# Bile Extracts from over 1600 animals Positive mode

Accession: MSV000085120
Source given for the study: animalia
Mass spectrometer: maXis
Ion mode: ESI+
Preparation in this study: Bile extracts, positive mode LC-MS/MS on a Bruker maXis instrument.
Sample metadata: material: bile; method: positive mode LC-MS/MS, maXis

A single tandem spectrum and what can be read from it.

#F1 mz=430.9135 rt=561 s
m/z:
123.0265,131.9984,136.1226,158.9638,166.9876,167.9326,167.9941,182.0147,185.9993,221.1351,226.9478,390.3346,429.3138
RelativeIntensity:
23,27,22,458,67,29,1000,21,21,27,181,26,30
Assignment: Likely inorganic or metal-containing ion. A better scan would help confirm this. (p = 0.78)
